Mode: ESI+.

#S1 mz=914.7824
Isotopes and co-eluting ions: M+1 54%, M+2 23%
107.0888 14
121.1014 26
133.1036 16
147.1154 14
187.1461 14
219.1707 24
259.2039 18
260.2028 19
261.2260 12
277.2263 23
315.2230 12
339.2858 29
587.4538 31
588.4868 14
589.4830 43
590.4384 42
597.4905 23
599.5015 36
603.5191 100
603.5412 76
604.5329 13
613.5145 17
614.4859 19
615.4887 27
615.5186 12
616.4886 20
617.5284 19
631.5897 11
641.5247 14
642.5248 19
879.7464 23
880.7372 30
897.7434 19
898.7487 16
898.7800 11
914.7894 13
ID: Ion formula C57H104NO7+; adduct and structure open. This scan alone may not settle the call. Estimated probability 0.97. RT 7.5 min. CE 20.
Assigned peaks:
- 914.7894 = C57H104NO7+ (precursor)
- 898.7487 = C56H100NO7+ (CH4 lost)
- 880.7372 = C56H98NO6+ (CH6O lost)
- 879.7464 = C57H99O6+ (H2O + NH3 lost)
- 642.5248 = C41H70O5+•
- 615.5186 = C36H71O7+
- 615.4887 = C38H65NO5+•
- 604.5329 = C38H70NO4+
- 603.5191 = C35H71O7+
- 599.5015 = C39H67O4+
- 597.4905 = C39H65O4+
- 590.4384 = C35H60NO6+
- 589.4830 = C37H65O5+
- 588.4868 = C33H66NO7+
- 587.4538 = C36H61NO5+•
- 121.1014 = C9H13+

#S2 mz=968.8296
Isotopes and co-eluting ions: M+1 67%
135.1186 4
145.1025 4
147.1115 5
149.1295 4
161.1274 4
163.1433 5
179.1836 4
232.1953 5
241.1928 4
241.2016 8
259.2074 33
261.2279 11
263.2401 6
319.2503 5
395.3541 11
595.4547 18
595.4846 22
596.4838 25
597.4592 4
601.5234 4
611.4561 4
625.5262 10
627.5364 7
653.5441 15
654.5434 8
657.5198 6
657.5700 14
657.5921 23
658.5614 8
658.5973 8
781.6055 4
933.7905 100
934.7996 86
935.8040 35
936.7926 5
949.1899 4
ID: No formula scored well. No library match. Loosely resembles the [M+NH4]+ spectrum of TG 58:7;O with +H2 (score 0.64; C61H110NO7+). RT 7.5 min. CE 20.

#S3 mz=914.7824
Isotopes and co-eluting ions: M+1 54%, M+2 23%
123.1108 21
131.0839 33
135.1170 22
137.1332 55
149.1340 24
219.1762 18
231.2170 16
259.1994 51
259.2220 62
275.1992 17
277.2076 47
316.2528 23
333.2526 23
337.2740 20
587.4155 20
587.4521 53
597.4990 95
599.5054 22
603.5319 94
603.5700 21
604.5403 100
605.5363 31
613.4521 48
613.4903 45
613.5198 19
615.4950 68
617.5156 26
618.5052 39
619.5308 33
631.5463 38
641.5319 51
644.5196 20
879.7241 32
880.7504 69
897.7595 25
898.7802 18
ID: Tentative composition C57H104NO7+. This scan alone may not settle the call. Estimated probability 0.84. RT 7.6 min. CE 20.
Assigned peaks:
- 897.7595 = C57H101O7+ (NH3 lost)
- 880.7504 = C57H100O6+•
- 641.5319 = C38H73O7+
- 619.5308 = C39H71O5+
- 617.5156 = C39H69O5+
- 615.4950 = C39H67O5+
- 613.5198 = C40H69O4+
- 604.5403 = C39H72O4+•
- 603.5700 = C40H75O3+
- 603.5319 = C39H71O4+
- 587.4521 = C36H61NO5+•
- 587.4155 = C35H57NO6+•
- 337.2740 = C21H37O3+
- 275.1992 = C18H27O2+
- 137.1332 = C10H17+
- 135.1170 = C10H15+

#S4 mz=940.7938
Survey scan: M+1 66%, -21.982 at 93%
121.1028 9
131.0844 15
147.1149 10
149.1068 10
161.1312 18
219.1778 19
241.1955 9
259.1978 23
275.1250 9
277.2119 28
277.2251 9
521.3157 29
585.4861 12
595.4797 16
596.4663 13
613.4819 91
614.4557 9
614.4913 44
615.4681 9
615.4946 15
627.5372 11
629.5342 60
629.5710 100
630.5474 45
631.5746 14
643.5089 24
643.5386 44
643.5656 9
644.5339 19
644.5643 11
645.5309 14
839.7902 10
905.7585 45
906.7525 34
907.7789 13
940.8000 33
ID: Ion formula C59H106NO7+; adduct and structure open. This scan alone may not settle the call. Estimated probability 0.95. RT 7.6 min. CE 20.
Assigned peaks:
- 940.8000 = C59H106NO7+ (precursor)
- 906.7525 = C58H100NO6+ (CH6O lost)
- 905.7585 = C59H101O6+ (H2O + NH3 lost)
- 839.7902 = C56H103O4+
- 645.5309 = C40H71NO5+•
- 644.5643 = C41H74NO4+
- 644.5339 = C41H72O5+•
- 643.5656 = C42H75O4+
- 630.5474 = C40H72NO4+
- 629.5710 = C38H77O6+
- 629.5342 = C37H73O7+
- 627.5372 = C41H71O4+
- 614.4913 = C39H66O5+•
- 613.4819 = C39H65O5+
- 596.4663 = C38H62NO4+
- 595.4797 = C35H65NO6+•
- 585.4861 = C38H65O4+
- 241.1955 = C18H25+

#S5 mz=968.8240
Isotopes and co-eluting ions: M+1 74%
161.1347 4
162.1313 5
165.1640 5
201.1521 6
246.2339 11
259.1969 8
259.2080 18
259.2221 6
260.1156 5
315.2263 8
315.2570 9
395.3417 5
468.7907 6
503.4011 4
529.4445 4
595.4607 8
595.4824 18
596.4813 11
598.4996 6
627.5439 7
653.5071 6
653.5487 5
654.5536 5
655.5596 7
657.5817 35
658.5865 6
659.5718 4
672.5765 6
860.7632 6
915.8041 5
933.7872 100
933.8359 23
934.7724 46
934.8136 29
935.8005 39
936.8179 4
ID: Tentative composition C61H110NO7+. Estimated probability 0.52. RT 7.6 min. CE 20.
Assigned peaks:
- 933.7872 = C61H105O6+ (H2O + NH3 lost)
- 915.8041 = C58H107O7+ (C3H3N lost)
- 672.5765 = C39H78NO7+
- 657.5817 = C43H77O4+
- 653.5487 = C43H73O4+
- 596.4813 = C39H64O4+•
- 595.4824 = C35H65NO6+•
- 246.2339 = C18H30+•
- 165.1640 = C12H21+

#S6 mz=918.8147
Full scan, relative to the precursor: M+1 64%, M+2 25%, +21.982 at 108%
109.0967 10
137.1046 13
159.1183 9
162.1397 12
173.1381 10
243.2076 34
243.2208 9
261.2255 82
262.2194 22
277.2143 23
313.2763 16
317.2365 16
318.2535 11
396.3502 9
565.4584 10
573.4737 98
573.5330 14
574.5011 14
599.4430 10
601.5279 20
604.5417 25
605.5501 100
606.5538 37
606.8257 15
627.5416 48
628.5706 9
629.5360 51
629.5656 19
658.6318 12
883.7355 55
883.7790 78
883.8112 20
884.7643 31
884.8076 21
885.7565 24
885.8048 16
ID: Neutral losses: H2O + NH3 to 883.7790. No formula scored well. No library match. RT 7.6 min. CE 20.

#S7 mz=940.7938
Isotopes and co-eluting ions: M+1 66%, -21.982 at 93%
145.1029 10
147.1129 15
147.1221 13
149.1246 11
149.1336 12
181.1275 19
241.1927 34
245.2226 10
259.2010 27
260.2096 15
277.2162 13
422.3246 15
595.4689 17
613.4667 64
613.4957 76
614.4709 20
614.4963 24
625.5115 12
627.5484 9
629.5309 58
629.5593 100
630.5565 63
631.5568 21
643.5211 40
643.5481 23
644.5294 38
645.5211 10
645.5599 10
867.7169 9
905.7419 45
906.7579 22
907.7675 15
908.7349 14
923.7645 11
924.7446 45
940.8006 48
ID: Tentative composition C59H106NO7+. RT 7.6 min. CE 20.

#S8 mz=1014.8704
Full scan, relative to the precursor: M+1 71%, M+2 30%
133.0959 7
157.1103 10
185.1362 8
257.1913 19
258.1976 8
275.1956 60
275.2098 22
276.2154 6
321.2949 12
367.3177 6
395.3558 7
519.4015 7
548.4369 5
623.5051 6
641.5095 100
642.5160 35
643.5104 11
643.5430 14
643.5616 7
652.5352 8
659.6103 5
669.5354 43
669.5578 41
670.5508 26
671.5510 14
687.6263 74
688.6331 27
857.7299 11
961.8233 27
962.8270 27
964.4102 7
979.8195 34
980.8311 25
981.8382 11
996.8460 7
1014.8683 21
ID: No formula scored well. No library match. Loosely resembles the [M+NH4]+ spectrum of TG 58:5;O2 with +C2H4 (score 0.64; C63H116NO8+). RT 7.6 min. CE 20.

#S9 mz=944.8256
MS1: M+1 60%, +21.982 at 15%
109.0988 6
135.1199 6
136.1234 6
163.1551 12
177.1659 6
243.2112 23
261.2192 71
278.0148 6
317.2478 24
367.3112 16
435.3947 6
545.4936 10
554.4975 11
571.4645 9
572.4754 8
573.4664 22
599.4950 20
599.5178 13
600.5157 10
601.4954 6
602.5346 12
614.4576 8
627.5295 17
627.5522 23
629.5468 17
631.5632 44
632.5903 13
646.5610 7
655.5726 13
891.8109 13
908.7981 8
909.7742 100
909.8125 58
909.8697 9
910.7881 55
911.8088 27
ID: Tentative composition C59H110NO7+. This scan alone may not settle the call. RT 7.6 min. CE 20.

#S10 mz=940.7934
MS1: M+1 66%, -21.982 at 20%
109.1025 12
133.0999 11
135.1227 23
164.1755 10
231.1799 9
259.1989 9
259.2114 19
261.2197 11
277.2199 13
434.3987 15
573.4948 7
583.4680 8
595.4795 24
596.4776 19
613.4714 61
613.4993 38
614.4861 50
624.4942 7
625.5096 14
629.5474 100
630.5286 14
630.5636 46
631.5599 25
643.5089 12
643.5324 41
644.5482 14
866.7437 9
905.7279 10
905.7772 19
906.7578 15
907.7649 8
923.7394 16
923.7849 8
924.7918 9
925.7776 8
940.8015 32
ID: Tentative composition C59H106NO7+. Likely class: Glycerolipids. Estimated probability 0.80. RT 7.6 min. CE 20.
Assigned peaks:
- 940.8015 = C59H106NO7+ (precursor)
- 906.7578 = C58H100NO6+ (CH6O lost)
- 644.5482 = C37H74NO7+
- 643.5324 = C41H71O5+
- 630.5636 = C37H76NO6+
- 630.5286 = C36H72NO7+
- 629.5474 = C41H73O4+
- 625.5096 = C40H67NO4+•
- 613.4714 = C38H63NO5+•
- 596.4776 = C39H64O4+•
- 595.4795 = C35H65NO6+•
- 434.3987 = C28H52NO2+

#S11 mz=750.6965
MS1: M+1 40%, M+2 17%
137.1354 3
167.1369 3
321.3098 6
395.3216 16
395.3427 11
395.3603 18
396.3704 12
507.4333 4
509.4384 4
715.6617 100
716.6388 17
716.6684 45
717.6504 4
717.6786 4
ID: C47H92NO5+; most likely C47H88O5 as [M+NH4]+. No structure assigned. This scan alone may not settle the call. Estimated probability 0.91. RT 7.6 min. CE 20.
Assigned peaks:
- 716.6684 = C47H88O4+•
- 715.6617 = C47H87O4+ (H2O + NH3 lost)

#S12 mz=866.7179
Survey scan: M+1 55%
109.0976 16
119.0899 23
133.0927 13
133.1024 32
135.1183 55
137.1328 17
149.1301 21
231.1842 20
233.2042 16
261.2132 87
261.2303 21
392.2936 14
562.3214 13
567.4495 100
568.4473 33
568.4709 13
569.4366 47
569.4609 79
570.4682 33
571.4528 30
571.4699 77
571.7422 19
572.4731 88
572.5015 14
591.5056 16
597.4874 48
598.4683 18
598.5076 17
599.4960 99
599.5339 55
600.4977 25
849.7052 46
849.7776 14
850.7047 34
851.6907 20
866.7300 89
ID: Ion formula C55H96NO6+; adduct and structure open. This scan alone may not settle the call. RT 7.6 min. CE 20.

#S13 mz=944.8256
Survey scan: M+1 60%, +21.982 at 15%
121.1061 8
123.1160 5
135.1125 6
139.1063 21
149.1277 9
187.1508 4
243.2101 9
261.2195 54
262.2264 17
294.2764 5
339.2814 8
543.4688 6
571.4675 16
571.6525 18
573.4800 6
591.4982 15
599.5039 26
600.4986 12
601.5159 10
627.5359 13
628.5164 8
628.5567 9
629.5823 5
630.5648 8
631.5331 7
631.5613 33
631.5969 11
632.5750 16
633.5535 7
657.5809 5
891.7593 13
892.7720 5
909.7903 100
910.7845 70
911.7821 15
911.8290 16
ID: Tentative composition C59H110NO7+. This scan alone may not settle the call. Estimated probability 0.80. RT 7.6 min. CE 20.
Assigned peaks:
- 910.7845 = C58H104NO6+ (CH6O lost)
- 909.7903 = C59H105O6+ (H2O + NH3 lost)
- 892.7720 = C58H102NO5+ (CH8O2 lost)
- 657.5809 = C43H77O4+
- 632.5750 = C41H76O4+•
- 631.5331 = C40H71O5+
- 630.5648 = C37H76NO6+
- 628.5164 = C36H70NO7+
- 627.5359 = C41H71O4+
- 601.5159 = C39H69O4+
- 600.4986 = C38H66NO4+
- 599.5039 = C39H67O4+
- 591.4982 = C37H67O5+
- 243.2101 = C18H27+
- 123.1160 = C9H15+

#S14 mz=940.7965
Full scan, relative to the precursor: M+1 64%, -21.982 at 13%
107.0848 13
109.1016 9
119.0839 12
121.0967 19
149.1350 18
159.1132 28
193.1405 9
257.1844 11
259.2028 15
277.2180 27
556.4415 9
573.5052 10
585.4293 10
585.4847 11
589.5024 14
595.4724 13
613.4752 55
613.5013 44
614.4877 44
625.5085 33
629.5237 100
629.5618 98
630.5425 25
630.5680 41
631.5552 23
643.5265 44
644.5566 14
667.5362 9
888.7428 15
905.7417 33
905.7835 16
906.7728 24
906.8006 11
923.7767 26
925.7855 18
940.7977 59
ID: Tentative composition C59H106NO7+. Estimated probability 0.66. RT 7.6 min. CE 20.
Assigned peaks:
- 940.7977 = C59H106NO7+ (precursor)
- 906.7728 = C59H102O6+•
- 905.7835 = C59H103NO5+•
- 888.7428 = C58H98NO5+ (CH8O2 lost)
- 643.5265 = C41H71O5+
- 631.5552 = C40H73NO4+•
- 625.5085 = C40H67NO4+•
- 614.4877 = C39H66O5+•
- 613.5013 = C36H69O7+
- 595.4724 = C39H63O4+
- 589.5024 = C34H69O7+
- 585.4847 = C38H65O4+
- 277.2180 = C18H29O2+
- 109.1016 = C8H13+
- 107.0848 = C8H11+

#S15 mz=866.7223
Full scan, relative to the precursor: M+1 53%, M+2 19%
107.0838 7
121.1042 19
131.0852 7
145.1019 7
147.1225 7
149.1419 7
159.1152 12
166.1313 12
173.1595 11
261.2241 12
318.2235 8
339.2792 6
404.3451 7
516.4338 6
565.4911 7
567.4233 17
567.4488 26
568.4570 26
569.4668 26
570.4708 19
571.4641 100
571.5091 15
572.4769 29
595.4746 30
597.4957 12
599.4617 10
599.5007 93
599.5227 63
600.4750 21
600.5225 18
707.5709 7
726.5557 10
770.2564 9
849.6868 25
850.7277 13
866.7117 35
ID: Ion formula C55H96NO6+; adduct and structure open. Likely class: Glycerolipids. Estimated probability 0.96. RT 7.6 min. CE 20.
Assigned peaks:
- 600.5225 = C35H70NO6+
- 600.4750 = C38H64O5+•
- 599.5227 = C36H71O6+
- 599.5007 = C39H67O4+
- 595.4746 = C39H63O4+
- 572.4769 = C37H64O4+•
- 571.5091 = C38H67O3+
- 570.4708 = C33H64NO6+
- 568.4570 = C33H62NO6+
- 567.4488 = C33H61NO6+•
- 318.2235 = C23H28N+
- 145.1019 = C11H13+
- 131.0852 = C10H11+

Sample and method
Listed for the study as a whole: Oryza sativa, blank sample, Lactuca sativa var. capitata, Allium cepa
Acquired on: Waters Xevo G2 Q-Tof
Sample: tissue: seed; organism: Brassica napus
Project: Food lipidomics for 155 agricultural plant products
